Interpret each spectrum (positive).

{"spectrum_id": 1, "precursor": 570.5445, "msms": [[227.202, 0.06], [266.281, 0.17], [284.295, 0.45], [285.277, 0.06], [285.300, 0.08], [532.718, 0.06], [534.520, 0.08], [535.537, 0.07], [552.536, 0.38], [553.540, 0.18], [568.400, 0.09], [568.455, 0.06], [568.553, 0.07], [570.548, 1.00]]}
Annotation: Likely the lipid Cer 35:0;O3 (C35H71NO4, [M+H]+). It comes off at 575 s.

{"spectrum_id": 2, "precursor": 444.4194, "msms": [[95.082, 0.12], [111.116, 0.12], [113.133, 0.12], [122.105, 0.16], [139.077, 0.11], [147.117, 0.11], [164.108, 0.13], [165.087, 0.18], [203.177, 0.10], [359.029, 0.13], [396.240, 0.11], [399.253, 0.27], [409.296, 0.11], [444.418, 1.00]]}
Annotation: Small ions: 147.117 C11H15+, 113.133 C8H17+. It comes off at 575 s.

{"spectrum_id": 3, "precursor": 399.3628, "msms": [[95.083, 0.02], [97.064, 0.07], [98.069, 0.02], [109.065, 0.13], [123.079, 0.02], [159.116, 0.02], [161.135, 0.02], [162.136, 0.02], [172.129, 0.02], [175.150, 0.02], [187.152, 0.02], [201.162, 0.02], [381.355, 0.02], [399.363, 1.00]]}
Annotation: Ion C28H47O+, likely [M+H]+ of C28H46O; structure open. It comes off at 578 s.

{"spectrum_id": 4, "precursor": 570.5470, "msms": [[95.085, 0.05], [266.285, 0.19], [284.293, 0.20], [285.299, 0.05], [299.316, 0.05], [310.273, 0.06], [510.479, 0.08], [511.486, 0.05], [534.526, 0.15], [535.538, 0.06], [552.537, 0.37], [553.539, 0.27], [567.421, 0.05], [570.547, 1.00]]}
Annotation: A weak lead: Cer 35:0;O3, C35H71NO4, [M+H]+. It comes off at 579 s.

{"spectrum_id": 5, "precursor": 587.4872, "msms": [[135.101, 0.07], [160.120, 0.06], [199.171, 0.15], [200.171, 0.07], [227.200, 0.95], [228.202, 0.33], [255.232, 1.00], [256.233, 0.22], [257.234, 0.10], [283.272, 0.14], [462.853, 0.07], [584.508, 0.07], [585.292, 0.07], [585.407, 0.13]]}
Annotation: Best ion formula, uncertain: C34H67O7+. This scan alone may not settle the call. Estimated probability 0.86. It comes off at 579 s.
Assigned peaks: m/z 255.232 C16H31O2+; m/z 227.200 C14H27O2+

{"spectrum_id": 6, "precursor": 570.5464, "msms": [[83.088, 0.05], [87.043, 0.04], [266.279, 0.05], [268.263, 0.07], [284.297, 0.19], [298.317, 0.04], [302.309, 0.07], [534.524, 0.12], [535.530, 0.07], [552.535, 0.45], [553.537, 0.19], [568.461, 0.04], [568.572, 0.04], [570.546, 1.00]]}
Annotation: Ion C35H72NO4+, likely [M+H]+ of C35H71NO4; structure open. This scan alone may not settle the call. Estimated probability 0.92. It comes off at 579 s.
Assigned peaks: m/z 570.546 C35H72NO4+ precursor; m/z 552.535 C35H70NO3+ (H2O lost); m/z 534.524 C35H68NO2+ (2 H2O lost); m/z 268.263 C17H34NO+; m/z 87.043 C4H7O2+

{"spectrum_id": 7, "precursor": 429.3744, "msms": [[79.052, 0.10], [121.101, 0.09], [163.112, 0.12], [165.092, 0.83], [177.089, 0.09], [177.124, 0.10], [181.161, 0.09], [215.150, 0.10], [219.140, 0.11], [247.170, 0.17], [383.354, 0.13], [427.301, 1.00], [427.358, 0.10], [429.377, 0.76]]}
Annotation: Small ions: 165.092 C10H13O2+, 163.112 C11H15O+. It comes off at 580 s.

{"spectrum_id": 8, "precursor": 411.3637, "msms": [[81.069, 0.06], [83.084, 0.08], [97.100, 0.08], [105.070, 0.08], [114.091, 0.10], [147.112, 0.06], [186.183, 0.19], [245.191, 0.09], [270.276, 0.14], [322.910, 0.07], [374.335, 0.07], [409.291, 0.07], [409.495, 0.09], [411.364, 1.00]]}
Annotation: Best ion formula, uncertain: C29H47O+. This scan alone may not settle the call. It comes off at 580 s.

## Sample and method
Organism: Homo sapiens
MS platform: maXis
Study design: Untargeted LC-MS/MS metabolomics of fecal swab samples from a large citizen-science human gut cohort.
Material: feces
Clinical group: healthy
Extract: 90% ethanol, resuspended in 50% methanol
Study: AmericanGut3K dataset
Keywords: Fecal
